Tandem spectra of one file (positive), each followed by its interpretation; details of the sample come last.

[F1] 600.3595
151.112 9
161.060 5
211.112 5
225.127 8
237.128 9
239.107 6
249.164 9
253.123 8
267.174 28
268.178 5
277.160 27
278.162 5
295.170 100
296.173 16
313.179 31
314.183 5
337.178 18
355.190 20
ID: Likely formula C34H46O8 ([M+NH4]+, ion C34H50NO8+). This scan alone may not settle the call. (p = 0.91). Retention time: 636 s.
Fragment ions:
  m/z 151.112 C10H15O+
  m/z 161.060 C10H9O2+
  m/z 211.112 C15H15O+
  m/z 225.127 C16H17O+
  m/z 237.128 C17H17O+
  m/z 239.107 C16H15O2+
  m/z 249.164 C19H21+
  m/z 253.123 C17H17O2+
  m/z 267.174 C19H23O+
  m/z 277.160 C20H21O+
  m/z 337.178 C22H25O3+
  m/z 355.190 C22H27O4+

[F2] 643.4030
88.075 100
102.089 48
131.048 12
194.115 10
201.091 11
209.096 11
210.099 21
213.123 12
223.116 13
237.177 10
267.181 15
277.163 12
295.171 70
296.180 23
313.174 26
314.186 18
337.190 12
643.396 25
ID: Small ions: 88.075 C4H10NO+. Retention time: 639 s.

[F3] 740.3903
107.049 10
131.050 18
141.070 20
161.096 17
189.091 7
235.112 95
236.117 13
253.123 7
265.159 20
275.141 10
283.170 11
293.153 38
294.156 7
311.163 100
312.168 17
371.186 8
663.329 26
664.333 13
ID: Tentative formulas, best first: C34H62NO14S+ (100% of fragment height). Retention time: 640 s.

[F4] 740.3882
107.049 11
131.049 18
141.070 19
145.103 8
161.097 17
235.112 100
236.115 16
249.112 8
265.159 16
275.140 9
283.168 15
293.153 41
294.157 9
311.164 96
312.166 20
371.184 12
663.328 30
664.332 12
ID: Tentative formulas, best first: C37H58NO14+ (100% of fragment height). Retention time: 641 s.

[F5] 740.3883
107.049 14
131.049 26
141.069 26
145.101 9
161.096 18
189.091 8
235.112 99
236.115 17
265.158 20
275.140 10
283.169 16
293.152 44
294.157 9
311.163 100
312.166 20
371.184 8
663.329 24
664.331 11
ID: Tentative formulas, best first: C37H58NO14+ (100% of fragment height). Retention time: 644 s.

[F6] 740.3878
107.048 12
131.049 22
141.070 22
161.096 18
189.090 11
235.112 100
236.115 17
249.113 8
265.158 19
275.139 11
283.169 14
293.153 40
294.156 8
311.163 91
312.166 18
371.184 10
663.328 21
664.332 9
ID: Tentative formulas, best first: C37H58NO14+ (100% of fragment height). Retention time: 645 s.

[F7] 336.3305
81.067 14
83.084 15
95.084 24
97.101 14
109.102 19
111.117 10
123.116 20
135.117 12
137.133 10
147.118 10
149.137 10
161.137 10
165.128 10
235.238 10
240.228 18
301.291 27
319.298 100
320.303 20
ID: Precursor loses H2O + NH3 to 301.291. Small ions: 137.133 C10H17+, 111.117 C8H15+, 109.102 C8H13+, 97.101 C7H13+, 83.084 C6H11+. Retention time: 645 s.

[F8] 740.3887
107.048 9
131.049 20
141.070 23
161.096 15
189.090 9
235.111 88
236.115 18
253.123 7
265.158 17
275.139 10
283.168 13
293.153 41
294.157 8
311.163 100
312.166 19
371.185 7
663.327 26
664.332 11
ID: Tentative formulas, best first: C37H58NO14+ (100% of fragment height). Retention time: 646 s.

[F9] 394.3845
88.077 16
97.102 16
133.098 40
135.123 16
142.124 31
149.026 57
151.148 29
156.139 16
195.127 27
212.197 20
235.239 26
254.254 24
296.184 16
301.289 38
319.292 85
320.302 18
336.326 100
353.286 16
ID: Small ions: 97.102 C7H13+, 88.077 C4H10NO+. Retention time: 648 s.

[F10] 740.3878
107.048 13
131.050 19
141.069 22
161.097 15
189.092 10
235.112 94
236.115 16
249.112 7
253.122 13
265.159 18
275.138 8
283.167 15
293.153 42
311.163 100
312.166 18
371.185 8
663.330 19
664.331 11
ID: Tentative formulas, best first: C37H58NO14+ (100% of fragment height). Retention time: 649 s.

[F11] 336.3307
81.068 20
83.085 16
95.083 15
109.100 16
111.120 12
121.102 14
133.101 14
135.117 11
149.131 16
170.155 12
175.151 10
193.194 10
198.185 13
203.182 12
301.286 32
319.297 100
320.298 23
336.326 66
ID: Small ions: 121.102 C9H13+, 83.085 C6H11+. Retention time: 649 s.

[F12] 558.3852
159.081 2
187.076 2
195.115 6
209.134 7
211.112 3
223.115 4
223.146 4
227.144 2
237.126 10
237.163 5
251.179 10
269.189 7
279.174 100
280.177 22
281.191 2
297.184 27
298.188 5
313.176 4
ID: Tentative formulas, best first: C26H56NO11+ (94% of fragment height). Retention time: 659 s.

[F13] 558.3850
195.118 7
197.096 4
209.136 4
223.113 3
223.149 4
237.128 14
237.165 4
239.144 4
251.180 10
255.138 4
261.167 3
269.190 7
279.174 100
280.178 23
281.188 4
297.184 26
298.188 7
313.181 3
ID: Tentative formulas, best first: C32H52N3O5+ (100% of fragment height). Retention time: 661 s.

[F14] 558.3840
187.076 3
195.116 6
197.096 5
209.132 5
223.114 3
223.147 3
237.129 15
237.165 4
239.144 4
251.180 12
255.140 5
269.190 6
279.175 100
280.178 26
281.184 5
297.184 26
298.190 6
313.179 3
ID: Tentative formulas, best first: C32H52N3O5+ (100% of fragment height). Retention time: 661 s.

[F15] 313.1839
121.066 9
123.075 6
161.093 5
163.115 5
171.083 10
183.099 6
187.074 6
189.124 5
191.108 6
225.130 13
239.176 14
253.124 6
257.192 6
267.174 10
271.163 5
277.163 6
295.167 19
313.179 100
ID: Precursor loses 2 H2O to 277.163. Retention time: 662 s.

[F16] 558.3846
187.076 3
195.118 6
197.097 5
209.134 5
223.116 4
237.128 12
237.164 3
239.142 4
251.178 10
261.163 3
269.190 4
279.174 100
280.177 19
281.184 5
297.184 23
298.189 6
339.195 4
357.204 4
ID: Tentative formulas, best first: C33H52NO6+ (100% of fragment height). Retention time: 663 s.

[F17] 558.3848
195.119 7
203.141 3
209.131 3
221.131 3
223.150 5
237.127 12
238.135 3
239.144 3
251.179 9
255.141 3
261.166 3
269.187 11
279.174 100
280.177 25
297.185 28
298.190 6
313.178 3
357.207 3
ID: Tentative formulas, best first: C26H56NO11+ (97% of fragment height). Retention time: 664 s.

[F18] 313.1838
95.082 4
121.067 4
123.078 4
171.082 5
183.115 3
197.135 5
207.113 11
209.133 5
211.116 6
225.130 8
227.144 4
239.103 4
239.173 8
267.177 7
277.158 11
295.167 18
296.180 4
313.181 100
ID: Precursor loses CH2O2 to 267.177. Retention time: 665 s.

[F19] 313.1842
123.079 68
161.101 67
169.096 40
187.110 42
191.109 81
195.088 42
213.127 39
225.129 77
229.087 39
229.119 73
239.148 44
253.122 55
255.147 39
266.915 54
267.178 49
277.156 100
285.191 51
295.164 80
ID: Precursor loses CO to 285.191, CH2O2 to 267.178. Retention time: 665 s.

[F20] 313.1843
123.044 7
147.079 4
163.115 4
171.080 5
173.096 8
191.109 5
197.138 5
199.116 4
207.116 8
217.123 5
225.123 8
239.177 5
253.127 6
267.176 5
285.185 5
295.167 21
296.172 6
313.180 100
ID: Best ion formula, uncertain: C20H25O3+. (p = 0.78). Retention time: 680 s.
Fragment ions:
  m/z 123.044 C7H7O2+
  m/z 147.079 C10H11O+
  m/z 171.080 C12H11O+
  m/z 173.096 C12H13O+
  m/z 207.116 C16H15+
  m/z 217.123 C14H17O2+ loss of C6H8O
  m/z 239.177 C18H23+ loss of C2H2O3
  m/z 267.176 C19H23O+ loss of CH2O2
  m/z 285.185 C19H25O2+ loss of CO

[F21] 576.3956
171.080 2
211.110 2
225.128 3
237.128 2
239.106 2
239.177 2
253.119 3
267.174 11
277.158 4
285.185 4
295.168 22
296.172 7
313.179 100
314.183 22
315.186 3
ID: Tentative formulas, best first: C30H59NO7P+ (100% of fragment height). Retention time: 683 s.

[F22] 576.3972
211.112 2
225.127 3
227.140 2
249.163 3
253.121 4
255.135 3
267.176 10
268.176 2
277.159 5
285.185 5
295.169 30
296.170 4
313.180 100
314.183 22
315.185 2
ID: Tentative formulas, best first: C30H59NO7P+ (97% of fragment height). Retention time: 684 s.

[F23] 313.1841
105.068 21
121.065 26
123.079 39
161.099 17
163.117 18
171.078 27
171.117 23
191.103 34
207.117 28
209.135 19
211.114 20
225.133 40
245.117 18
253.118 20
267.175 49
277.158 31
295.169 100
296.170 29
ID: Best ion formula, uncertain: C20H25O3+. (p = 0.74). Retention time: 685 s.
Fragment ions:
  m/z 105.068 C8H9+
  m/z 121.065 C8H9O+
  m/z 123.079 C8H11O+
  m/z 171.078 C12H11O+
  m/z 171.117 C13H15+
  m/z 207.117 C16H15+
  m/z 211.114 C15H15O+
  m/z 245.117 C15H17O3+ loss of C5H8
  m/z 267.175 C19H23O+ loss of CH2O2
  m/z 277.158 C20H21O+ loss of 2 H2O

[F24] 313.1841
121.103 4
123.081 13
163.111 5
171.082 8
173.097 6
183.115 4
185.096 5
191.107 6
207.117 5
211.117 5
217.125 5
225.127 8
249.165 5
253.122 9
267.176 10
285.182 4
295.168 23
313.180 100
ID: Best ion formula, uncertain: C20H25O3+. (p = 0.78). Retention time: 686 s.
Fragment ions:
  m/z 121.103 C9H13+
  m/z 123.081 C8H11O+
  m/z 163.111 C11H15O+
  m/z 173.097 C12H13O+
  m/z 183.115 C14H15+
  m/z 185.096 C13H13O+
  m/z 191.107 C12H15O2+
  m/z 207.117 C16H15+
  m/z 225.127 C16H17O+ loss of C4H8O2
  m/z 249.165 C19H21+ loss of CH2O2 + H2O
  m/z 253.122 C17H17O2+ loss of C3H8O
  m/z 267.176 C19H23O+ loss of CH2O2
  m/z 285.182 C19H25O2+ loss of CO

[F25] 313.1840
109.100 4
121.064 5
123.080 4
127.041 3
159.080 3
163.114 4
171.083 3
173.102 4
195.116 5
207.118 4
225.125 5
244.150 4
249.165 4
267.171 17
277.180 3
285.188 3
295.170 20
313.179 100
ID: Precursor loses CO to 285.188, CH2O2 + H2O to 249.165. Retention time: 687 s.

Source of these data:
Organism: Euphorbia abdelkuri
Instrument: Maxis II q-TOF
Preparation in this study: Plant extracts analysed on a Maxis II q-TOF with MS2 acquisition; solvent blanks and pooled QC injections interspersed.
Study: Various plant parts
MassIVE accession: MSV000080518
